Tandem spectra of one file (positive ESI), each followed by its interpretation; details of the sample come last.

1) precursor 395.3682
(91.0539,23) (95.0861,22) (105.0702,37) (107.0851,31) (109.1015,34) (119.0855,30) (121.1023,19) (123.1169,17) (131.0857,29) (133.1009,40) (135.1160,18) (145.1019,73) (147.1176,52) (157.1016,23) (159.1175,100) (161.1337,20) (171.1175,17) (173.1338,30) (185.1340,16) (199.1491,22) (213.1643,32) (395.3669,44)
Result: Best ion formula, uncertain: C29H47+. It comes off at 502 s.
Candidates, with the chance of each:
  Ikshusterol, CCC(CCC(C)C1CCC2C3C(O)C=C4CC(O)CCC4(C)C3CCC12C)C(C)C as [M+H-2H2O]+: 0.19
  Stigmast-4-ene-3,6-diol, CCC(CCC(C)C1CCC2C3CC(O)C4=CC(O)CCC4(C)C3CCC12C)C(C)C as [M+H-2H2O]+: 0.04
  CCC(CCC(C)C1CCC2C3C=CC4=CC=CCC4(C)C3CCC12C)C(C)C as [M+H]+: 0.04
  something else: 0.73
Annotated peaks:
  395.3669 = precursor
  213.1643 = C16H21+
  199.1491 = C15H19+
  171.1175 = C13H15+
  159.1175 = C12H15+
  157.1016 = C12H13+
  147.1176 = C11H15+
  145.1019 = C11H13+
  135.1160 = C10H15+
  133.1009 = C10H13+
  131.0857 = C10H11+
  123.1169 = C9H15+
  119.0855 = C9H11+
  109.1015 = C8H13+
  107.0851 = C8H11+
  105.0702 = C8H9+
  95.0861 = C7H11+
  91.0539 = C7H7+

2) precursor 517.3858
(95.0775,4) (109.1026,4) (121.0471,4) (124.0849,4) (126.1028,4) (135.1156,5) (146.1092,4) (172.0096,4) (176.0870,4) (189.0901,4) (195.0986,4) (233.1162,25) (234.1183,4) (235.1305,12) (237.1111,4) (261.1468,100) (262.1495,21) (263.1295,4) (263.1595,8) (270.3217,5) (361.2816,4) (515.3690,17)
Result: Likely formula C30H54O5 ([M+Na]+, ion C30H54NaO5+). This scan alone may not settle the call. It comes off at 502 s.
Annotated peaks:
  261.1468 = C14H22NaO3+
  235.1305 = C12H20NaO3+
  189.0901 = C12H13O2+

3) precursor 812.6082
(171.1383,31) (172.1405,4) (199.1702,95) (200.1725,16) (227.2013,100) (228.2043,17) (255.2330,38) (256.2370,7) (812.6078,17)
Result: [M+NH4]+ of C42H82O13; probably CCCCCCCCCCCC(=O)OCCOCCOCCOCCOCCOCCOCCOCCOCCOCCOC(=O)CCCCCCCCC or a near isomer. It comes off at 504 s.
Candidates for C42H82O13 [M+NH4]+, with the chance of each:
  CCCCCCCCCCCC(=O)OCCOCCOCCOCCOCCOCCOCCOCCOCCOCCOC(=O)CCCCCCCCC: 0.74
  something else: 0.26
Annotated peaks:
  812.6078 = precursor
  255.2330 = C16H31O2+
  227.2013 = C14H27O2+
  199.1702 = C12H23O2+
  171.1383 = C10H19O2+

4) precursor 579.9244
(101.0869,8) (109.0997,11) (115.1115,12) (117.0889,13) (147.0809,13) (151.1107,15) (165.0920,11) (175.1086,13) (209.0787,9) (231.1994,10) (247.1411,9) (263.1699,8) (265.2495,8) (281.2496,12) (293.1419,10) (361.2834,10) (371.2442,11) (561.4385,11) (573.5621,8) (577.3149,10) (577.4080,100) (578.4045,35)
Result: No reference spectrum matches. No formula scored well. Fragments with one fitting formula: 165.0920 C10H13O2+. It comes off at 504 s.

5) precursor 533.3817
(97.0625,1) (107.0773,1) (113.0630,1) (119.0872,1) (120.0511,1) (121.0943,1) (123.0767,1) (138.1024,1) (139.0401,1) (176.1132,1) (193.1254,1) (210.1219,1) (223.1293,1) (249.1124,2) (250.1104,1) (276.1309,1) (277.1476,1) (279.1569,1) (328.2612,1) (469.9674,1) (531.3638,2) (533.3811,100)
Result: Best ion formula, uncertain: C30H54NaO6+. Another ion of the same compound would help confirm this. It comes off at 506 s.

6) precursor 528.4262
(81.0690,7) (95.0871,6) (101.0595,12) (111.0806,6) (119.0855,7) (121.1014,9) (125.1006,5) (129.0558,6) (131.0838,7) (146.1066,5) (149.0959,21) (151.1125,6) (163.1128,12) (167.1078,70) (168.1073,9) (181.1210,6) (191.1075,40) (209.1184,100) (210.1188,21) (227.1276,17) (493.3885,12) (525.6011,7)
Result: Best ion formula, uncertain: C30H58NO6+. This scan alone may not settle the call. It comes off at 507 s.
Annotated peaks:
  493.3885 = C30H53O5+ (loss of H2O + NH3)
  227.1276 = C12H19O4+
  209.1184 = C12H17O3+
  191.1075 = C12H15O2+
  167.1078 = C10H15O2+
  163.1128 = C11H15O+
  151.1125 = C10H15O+
  149.0959 = C10H13O+
  121.1014 = C9H13+
  119.0855 = C9H11+
  111.0806 = C7H11O+
  101.0595 = C5H9O2+
  81.0690 = C6H9+

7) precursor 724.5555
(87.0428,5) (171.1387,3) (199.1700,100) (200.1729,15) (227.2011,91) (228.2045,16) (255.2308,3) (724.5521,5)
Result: [M+NH4]+ of C38H74O11; probably CCCCCCCCCCCC(=O)OCCOCCOCCOCCOCCOCCOCCOCCOC(=O)CCCCCCCCC or a near isomer. It comes off at 508 s.
Candidates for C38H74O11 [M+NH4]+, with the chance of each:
  CCCCCCCCCCCC(=O)OCCOCCOCCOCCOCCOCCOCCOCCOC(=O)CCCCCCCCC: 0.71
  something else: 0.29
Annotated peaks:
  724.5521 = precursor
  227.2011 = C14H27O2+
  199.1700 = C12H23O2+

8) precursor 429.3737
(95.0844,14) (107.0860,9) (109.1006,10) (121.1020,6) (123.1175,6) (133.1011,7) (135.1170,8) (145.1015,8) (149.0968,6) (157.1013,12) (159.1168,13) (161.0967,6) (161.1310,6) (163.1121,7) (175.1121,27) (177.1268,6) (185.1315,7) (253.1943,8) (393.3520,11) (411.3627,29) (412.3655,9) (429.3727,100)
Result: Tentatively CCC(CCC(C)C1CCC2C3C(=O)C=C4CC(O)CCC4(C)C3CCC12C)C(C)C or a related isomer (C29H48O2, [M+H]+). It comes off at 511 s.
Candidates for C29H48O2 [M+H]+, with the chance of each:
  CCC(CCC(C)C1CCC2C3C(=O)C=C4CC(O)CCC4(C)C3CCC12C)C(C)C: 0.24
  6alpha-hydroxystigmast-4-en-3-one, CCC(CCC(C)C1CCC2C3CC(O)C4=CC(=O)CCC4(C)C3CCC12C)C(C)C: 0.10
  CCC(CCC(C)C1CCC2C3C(C=O)=C4CC(O)CCC4(C)C3CCC12C)C(C)C: 0.05
  something else: 0.61
Annotated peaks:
  429.3727 = precursor
  411.3627 = C29H47O+ (loss of H2O)
  393.3520 = C29H45+ (loss of 2 H2O)
  185.1315 = C14H17+
  177.1268 = C12H17O+
  175.1121 = C12H15O+
  163.1121 = C11H15O+
  161.0967 = C11H13O+
  159.1168 = C12H15+
  157.1013 = C12H13+
  149.0968 = C10H13O+
  145.1015 = C11H13+
  135.1170 = C10H15+
  133.1011 = C10H13+
  123.1175 = C9H15+
  121.1020 = C9H13+
  109.1006 = C8H13+
  107.0860 = C8H11+

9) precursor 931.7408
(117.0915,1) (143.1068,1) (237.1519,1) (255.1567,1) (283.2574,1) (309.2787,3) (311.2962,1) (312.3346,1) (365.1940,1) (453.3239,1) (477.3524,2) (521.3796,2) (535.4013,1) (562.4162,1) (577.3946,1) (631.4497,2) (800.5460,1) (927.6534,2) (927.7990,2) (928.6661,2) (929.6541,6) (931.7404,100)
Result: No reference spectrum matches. No formula scored well. Fragments with one fitting formula: 117.0915 C6H13O2+. It comes off at 513 s.

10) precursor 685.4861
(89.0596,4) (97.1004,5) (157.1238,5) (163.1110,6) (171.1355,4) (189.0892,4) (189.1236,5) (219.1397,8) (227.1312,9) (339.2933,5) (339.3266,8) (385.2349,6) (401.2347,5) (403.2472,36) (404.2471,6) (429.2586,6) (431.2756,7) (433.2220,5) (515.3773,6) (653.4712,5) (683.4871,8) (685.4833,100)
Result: Composition C36H70NaO10+; not identified further. Another ion of the same compound would help confirm this. It comes off at 513 s.

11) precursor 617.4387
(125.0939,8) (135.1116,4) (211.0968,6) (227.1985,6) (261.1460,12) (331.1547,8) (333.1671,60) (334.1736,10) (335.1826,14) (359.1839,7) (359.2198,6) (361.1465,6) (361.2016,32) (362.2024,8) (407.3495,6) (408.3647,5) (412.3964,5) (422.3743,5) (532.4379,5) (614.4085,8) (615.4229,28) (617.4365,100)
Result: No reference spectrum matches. No formula scored well. It comes off at 513 s.

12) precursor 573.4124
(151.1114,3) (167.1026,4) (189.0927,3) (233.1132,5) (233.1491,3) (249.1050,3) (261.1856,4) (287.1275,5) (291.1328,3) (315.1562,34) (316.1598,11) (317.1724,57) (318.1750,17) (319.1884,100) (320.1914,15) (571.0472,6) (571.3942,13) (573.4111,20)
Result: Likely formula C33H58O6 ([M+Na]+, ion C33H58NaO6+). This scan alone may not settle the call. It comes off at 522 s.
Annotated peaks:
  573.4111 = precursor
  319.1884 = C17H28NaO4+
  317.1724 = C17H26NaO4+
  315.1562 = C17H24NaO4+
  261.1856 = C17H25O2+

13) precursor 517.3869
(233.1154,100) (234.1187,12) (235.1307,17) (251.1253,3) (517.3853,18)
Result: Likely formula C30H54O5 ([M+Na]+, ion C30H54NaO5+). It comes off at 522 s.
Annotated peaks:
  517.3853 = precursor
  235.1307 = C12H20NaO3+
  233.1154 = C12H18NaO3+

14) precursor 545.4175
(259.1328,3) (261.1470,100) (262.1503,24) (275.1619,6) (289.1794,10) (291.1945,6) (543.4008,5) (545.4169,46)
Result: Best ion formula, uncertain: C32H58NaO5+. It comes off at 530 s.
Annotated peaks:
  545.4169 = precursor
  275.1619 = C15H24NaO3+

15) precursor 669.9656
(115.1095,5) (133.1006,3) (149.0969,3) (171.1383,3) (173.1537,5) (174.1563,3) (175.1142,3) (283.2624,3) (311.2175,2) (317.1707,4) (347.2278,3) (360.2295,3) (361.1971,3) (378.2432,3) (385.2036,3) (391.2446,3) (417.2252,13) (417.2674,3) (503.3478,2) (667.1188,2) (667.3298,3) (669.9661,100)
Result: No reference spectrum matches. No formula scored well. Fragments with one fitting formula: 149.0969 C10H13O+, 133.1006 C10H13+. It comes off at 531 s.

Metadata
Organism: Homo sapiens
MS platform: maXis
Extract: methanol 100%
Treatment: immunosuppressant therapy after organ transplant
Time: lab visit
Material: hand skin swab
Clinical group: transplant recipients, chronic illness
Side: Right
Method: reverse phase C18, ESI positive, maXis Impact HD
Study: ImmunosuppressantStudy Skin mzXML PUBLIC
